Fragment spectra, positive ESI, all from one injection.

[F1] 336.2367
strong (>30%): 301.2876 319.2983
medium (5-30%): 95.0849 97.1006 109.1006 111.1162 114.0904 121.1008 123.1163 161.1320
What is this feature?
By mass alone: 161.1320 C12H17+, 123.1163 C9H15+, 121.1008 C9H13+, 111.1162 C8H15+, 109.1006 C8H13+, 97.1006 C7H13+, 95.0849 C7H11+. Eluted at 905 s.

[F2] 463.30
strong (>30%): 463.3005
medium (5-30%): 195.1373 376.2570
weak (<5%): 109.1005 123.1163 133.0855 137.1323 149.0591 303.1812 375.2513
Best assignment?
By mass alone: 137.1323 C10H17+, 133.0855 C6H13O3+, 123.1163 C9H15+, 109.1005 C8H13+. Often a marker: 133.0855 (polyethylene glycol unit); isomers are possible. Eluted at 948 s.

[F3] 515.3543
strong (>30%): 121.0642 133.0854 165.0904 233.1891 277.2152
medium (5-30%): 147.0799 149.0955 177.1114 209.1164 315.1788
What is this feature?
By mass alone: 149.0955 C10H13O+, 133.0854 C6H13O3+, 121.0642 C8H9O+. Often a marker: 133.0854 (polyethylene glycol unit); isomers are possible. Eluted at 827 s.

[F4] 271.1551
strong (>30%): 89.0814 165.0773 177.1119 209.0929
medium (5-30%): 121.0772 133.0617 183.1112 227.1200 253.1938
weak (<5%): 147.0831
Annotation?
No confident match or formula. Eluted at 881 s.

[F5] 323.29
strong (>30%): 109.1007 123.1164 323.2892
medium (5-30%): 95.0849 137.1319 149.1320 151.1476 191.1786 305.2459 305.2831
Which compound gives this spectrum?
By mass alone: 123.1164 C9H15+, 109.1007 C8H13+, 95.0849 C7H11+. Eluted at 927 s.

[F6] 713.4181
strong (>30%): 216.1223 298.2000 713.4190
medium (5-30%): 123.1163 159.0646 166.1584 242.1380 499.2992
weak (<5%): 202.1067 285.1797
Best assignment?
By mass alone: 166.1584 C11H20N+, 123.1163 C9H15+. Eluted at 909 s.

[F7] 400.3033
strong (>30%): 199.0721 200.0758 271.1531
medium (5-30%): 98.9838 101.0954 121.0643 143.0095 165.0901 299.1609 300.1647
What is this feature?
By mass alone: 121.0643 C8H9O+. Eluted at 832 s.

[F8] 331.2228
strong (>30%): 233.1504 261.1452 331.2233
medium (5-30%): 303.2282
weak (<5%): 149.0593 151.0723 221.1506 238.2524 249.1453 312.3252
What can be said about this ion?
Unknown. Eluted at 941 s.

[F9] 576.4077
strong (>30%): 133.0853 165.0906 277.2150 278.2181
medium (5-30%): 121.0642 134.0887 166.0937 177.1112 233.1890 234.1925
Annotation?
By mass alone: 133.0853 C6H13O3+, 121.0642 C8H9O+. Often a marker: 133.0853 (polyethylene glycol unit); isomers are possible. Eluted at 771 s.

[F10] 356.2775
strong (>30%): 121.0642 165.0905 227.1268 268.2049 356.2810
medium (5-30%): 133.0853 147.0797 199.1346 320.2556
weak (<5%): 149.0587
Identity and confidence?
By mass alone: 133.0853 C6H13O3+, 121.0642 C8H9O+. Often a marker: 133.0853 (polyethylene glycol unit); isomers are possible. Eluted at 829 s.

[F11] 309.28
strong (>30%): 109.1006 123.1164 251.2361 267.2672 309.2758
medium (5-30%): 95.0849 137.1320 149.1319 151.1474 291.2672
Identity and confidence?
By mass alone: 151.1474 C11H19+, 149.1319 C11H17+, 137.1320 C10H17+, 123.1164 C9H15+, 109.1006 C8H13+, 95.0849 C7H11+. Eluted at 994 s.

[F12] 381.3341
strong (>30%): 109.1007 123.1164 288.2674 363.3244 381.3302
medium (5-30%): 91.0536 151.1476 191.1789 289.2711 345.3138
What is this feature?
By mass alone: 151.1476 C11H19+, 123.1164 C9H15+, 109.1007 C8H13+, 91.0536 C7H7+. Often a marker: 91.0536 (benzyl or tropylium); isomers are possible. Eluted at 968 s.

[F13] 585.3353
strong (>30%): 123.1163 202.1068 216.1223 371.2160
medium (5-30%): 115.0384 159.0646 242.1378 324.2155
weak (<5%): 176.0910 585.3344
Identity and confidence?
By mass alone: 123.1163 C9H15+, 115.0384 C5H7O3+. Eluted at 864 s.

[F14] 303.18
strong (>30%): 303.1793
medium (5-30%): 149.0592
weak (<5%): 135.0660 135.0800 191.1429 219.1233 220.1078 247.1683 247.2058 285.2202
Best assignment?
By mass alone: 135.0660 C6H7N4+. Eluted at 965 s.

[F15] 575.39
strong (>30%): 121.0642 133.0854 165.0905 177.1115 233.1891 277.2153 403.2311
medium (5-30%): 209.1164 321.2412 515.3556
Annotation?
By mass alone: 133.0854 C6H13O3+, 121.0642 C8H9O+. Often a marker: 133.0854 (polyethylene glycol unit); isomers are possible. Eluted at 777 s.

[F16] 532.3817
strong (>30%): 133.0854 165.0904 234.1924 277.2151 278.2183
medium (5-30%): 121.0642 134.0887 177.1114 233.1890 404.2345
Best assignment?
By mass alone: 133.0854 C6H13O3+, 121.0642 C8H9O+. Often a marker: 133.0854 (polyethylene glycol unit); isomers are possible. Eluted at 813 s.

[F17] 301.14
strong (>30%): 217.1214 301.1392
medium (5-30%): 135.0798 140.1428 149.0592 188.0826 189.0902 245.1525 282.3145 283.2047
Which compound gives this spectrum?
By mass alone: 140.1428 C9H18N+, 135.0798 C9H11O+. Eluted at 1048 s.

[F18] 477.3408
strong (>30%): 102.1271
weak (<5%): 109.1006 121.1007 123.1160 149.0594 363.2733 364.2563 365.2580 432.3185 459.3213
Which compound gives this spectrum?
By mass alone: 102.1271 C6H16N+. Eluted at 816 s.

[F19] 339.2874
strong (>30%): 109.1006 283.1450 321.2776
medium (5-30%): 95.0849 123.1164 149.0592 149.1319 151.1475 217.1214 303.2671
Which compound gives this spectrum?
By mass alone: 151.1475 C11H19+, 149.1319 C11H17+, 123.1164 C9H15+, 109.1006 C8H13+, 95.0849 C7H11+. Eluted at 944 s.

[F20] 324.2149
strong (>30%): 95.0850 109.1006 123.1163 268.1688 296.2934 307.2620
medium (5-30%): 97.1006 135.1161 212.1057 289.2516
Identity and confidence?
By mass alone: 135.1161 C10H15+, 123.1163 C9H15+, 109.1006 C8H13+, 97.1006 C7H13+, 95.0850 C7H11+. Eluted at 839 s.

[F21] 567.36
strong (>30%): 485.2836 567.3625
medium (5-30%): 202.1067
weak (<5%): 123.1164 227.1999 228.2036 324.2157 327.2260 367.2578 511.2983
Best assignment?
By mass alone: 123.1164 C9H15+. Eluted at 823 s.

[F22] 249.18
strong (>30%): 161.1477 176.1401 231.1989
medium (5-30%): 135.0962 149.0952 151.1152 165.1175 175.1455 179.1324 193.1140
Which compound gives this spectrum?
Unassigned. Eluted at 785 s.

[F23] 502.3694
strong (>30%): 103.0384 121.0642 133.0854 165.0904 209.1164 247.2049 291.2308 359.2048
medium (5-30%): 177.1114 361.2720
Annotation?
By mass alone: 133.0854 C6H13O3+, 121.0642 C8H9O+, 103.0384 C4H7O3+. Often a marker: 133.0854 (polyethylene glycol unit); isomers are possible. Eluted at 834 s.

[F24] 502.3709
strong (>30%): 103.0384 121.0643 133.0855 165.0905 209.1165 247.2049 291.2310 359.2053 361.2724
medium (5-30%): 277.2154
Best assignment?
By mass alone: 133.0855 C6H13O3+, 121.0643 C8H9O+, 103.0384 C4H7O3+. Often a marker: 133.0855 (polyethylene glycol unit); isomers are possible. Eluted at 961 s.

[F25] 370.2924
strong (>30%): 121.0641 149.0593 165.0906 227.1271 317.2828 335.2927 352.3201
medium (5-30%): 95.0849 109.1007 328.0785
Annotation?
By mass alone: 109.1007 C8H13+, 95.0849 C7H11+. Eluted at 1026 s.

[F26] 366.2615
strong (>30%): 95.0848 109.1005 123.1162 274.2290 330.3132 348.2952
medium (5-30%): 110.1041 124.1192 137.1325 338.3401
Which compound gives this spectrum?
By mass alone: 137.1325 C10H17+, 123.1162 C9H15+, 109.1005 C8H13+, 95.0848 C7H11+. Eluted at 989 s.

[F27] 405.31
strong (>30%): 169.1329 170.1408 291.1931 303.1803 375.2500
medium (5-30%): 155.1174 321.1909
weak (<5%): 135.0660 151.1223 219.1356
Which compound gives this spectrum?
By mass alone: 169.1329 C9H17N2O+, 155.1174 C8H15N2O+. Eluted at 791 s.

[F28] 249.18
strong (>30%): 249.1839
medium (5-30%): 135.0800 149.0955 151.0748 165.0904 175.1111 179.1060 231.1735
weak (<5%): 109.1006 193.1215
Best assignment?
By mass alone: 109.1006 C8H13+. Eluted at 1003 s.

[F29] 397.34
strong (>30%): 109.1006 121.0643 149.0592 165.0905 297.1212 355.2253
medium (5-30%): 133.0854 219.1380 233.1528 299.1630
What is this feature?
By mass alone: 133.0854 C6H13O3+, 121.0643 C8H9O+, 109.1006 C8H13+. Often a marker: 133.0854 (polyethylene glycol unit); isomers are possible. Eluted at 933 s.

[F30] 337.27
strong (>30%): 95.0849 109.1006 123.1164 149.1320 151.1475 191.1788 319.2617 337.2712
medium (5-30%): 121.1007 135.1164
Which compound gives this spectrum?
By mass alone: 135.1164 C10H15+, 123.1164 C9H15+, 121.1007 C9H13+, 109.1006 C8H13+, 95.0849 C7H11+. Eluted at 851 s.

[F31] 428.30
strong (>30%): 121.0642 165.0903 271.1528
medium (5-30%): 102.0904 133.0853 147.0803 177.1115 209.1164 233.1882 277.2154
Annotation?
Unknown. Eluted at 986 s.

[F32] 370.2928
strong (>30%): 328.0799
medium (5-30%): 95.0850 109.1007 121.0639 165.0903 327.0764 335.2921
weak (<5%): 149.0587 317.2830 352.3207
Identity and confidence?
By mass alone: 109.1007 C8H13+, 95.0850 C7H11+. Eluted at 956 s.

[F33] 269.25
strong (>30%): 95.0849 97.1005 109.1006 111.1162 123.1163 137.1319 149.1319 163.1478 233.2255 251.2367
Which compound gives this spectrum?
Unassigned. Eluted at 1009 s.

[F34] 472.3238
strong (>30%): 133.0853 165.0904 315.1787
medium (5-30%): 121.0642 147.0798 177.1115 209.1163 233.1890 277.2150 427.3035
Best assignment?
By mass alone: 133.0853 C6H13O3+. Often a marker: 133.0853 (polyethylene glycol unit); isomers are possible. Eluted at 954 s.

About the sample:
Organism: Homo sapiens
Acquired on: LTQ Orbitrap Velos
Preparation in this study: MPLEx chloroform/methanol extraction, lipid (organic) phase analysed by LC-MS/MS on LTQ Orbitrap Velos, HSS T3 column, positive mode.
This injection: extract: MPLEx chloroform phase (lipids); material: primary human microvascular endothelial cells; time: 24 h; method: lipidomics, positive mode, HSS T3 column, LTQ Orbitrap Velos; treatment: mock infection
Dataset: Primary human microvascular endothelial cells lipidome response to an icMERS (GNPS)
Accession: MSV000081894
